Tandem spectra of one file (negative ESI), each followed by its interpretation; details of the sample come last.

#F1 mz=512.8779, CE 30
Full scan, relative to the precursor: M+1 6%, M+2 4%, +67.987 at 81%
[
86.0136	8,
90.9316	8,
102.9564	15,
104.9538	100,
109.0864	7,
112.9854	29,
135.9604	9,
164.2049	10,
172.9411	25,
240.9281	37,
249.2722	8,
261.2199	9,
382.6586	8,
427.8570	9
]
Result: Reads as inorganic or metal-containing ion. Confidence 0.80. Retention 13.6 min.

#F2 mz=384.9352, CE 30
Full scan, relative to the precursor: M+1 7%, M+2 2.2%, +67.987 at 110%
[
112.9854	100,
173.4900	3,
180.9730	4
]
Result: Probably not a sample metabolite as such: salt cluster ion, C6O6F9Na2-. Confidence 0.96. Retention 13.6 min.

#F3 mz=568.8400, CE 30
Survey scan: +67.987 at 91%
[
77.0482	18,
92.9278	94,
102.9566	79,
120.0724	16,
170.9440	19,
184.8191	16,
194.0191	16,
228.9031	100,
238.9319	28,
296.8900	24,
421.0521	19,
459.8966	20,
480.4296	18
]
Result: Reads as inorganic or metal-containing ion. Confidence 0.80. Retention 13.6 min.

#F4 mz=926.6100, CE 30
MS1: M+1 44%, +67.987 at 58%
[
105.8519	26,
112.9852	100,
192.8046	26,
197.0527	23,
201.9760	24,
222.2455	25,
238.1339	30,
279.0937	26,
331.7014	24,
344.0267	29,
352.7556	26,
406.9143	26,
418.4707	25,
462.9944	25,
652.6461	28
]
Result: Ion formula probably C48H90NNaO12P-. Another ion of the same compound would help confirm this. Retention 13.6 min.

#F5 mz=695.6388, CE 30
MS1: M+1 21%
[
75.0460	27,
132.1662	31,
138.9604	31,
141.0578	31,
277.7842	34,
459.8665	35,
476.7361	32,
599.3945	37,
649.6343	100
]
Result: Composition C43H84NO5-; not identified further. The selected precursor is its M+1 isotope peak. Retention 13.6 min.

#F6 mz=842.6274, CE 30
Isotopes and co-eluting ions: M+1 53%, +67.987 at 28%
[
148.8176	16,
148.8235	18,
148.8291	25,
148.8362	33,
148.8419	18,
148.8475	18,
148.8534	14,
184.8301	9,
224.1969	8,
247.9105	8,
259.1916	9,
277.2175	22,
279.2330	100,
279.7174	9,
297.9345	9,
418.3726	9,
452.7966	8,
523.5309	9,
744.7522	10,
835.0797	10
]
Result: Tentatively the lipid PC O-38:3 (C46H88NO7P, [M+HCOO]-). Much of the strong signal is not assigned to this ion. Retention 13.6 min.

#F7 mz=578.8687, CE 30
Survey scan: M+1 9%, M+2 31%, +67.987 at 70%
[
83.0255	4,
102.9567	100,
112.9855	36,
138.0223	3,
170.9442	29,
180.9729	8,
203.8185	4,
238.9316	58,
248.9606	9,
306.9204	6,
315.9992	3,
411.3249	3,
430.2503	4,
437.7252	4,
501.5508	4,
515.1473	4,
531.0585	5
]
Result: Reads as inorganic or metal-containing ion. Confidence 0.80. Retention 13.6 min.

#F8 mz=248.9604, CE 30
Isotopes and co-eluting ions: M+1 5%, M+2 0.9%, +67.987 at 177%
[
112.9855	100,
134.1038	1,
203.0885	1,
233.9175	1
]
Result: Reads as inorganic or metal-containing ion. Confidence 0.65. Retention 13.6 min.

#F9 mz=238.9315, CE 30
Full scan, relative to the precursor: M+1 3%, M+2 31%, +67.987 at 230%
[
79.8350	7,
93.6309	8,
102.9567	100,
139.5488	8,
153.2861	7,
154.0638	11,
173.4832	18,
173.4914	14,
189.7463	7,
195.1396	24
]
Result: Reads as inorganic or metal-containing ion. Confidence 0.80. Retention 13.6 min.

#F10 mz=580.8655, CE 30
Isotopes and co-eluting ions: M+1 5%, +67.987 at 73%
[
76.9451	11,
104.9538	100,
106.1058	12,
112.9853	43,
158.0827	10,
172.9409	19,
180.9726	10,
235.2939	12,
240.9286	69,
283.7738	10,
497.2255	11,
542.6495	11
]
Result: Reads as inorganic or metal-containing ion. Confidence 0.80. Retention 13.6 min.

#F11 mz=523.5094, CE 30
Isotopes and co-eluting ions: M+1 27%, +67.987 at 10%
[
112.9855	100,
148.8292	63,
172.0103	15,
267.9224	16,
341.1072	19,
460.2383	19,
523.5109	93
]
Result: Reads as inorganic or metal-containing ion. Confidence 0.80. Retention 13.6 min.

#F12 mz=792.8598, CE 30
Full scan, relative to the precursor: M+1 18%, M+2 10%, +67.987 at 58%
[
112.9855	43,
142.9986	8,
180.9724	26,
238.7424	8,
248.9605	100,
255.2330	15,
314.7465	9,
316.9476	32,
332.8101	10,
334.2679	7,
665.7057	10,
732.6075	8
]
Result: Probably not a sample metabolite as such: salt cluster ion, C12H8O20F6Na9-. Confidence 0.64. Retention 13.7 min.

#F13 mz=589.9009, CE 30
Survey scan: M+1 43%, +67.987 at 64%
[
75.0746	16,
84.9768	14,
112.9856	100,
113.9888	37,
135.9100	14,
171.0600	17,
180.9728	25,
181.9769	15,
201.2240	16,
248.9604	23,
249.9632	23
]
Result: Reads as inorganic or metal-containing ion. Confidence 0.80. Retention 13.7 min.

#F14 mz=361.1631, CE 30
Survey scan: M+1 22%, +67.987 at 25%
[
80.0003	6,
89.0244	16 C3H5O3-,
137.1545	8,
148.8147	15,
148.8326	40,
148.8445	17,
220.1468	14 C14H20O2-•,
221.1549	60 C14H21O2-,
236.1055	100 C13H16O4-•,
293.1777	9
]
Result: Tentatively CC(C)(C)C1=CC(O)(CCC(=O)O)C=C(C(C)(C)C)C1=O (C17H26O4, [M-H+HCOONa]-). Another ion of the same compound would help confirm this. Confidence 0.63. Retention 13.7 min.

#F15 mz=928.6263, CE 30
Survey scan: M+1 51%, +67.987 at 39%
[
80.8934	10,
112.9855	100 C2H2NaO4-,
146.1901	10,
169.1567	9,
189.0455	10,
248.9601	15,
316.9472	19,
316.9662	12,
383.7790	11,
402.7878	11,
409.7651	12,
423.2289	10,
454.8768	10,
842.8408	13
]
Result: Ion formula probably C48H92NNaO12P-. Another ion of the same compound would help confirm this. Confidence 0.78. Retention 13.7 min.

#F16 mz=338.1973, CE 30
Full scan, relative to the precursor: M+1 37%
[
87.9012	28,
152.1715	29,
220.8969	31,
221.1548	82 C14H21O2-,
235.1220	100 C13H17NO3-•,
273.9708	33,
275.2979	30
]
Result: Ion formula probably C18H28NO5-. Confidence 0.75. Retention 13.7 min.

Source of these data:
Source: Helicoverpa armigera
MS platform: Thermo Fusion Tribrid Orbitrap
Medium: artificial diet
Treatment: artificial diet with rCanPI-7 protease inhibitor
Material: whole larvae
Method: negative mode
Time: mid response (12-24 h)
Sample: sample source: Mid
Data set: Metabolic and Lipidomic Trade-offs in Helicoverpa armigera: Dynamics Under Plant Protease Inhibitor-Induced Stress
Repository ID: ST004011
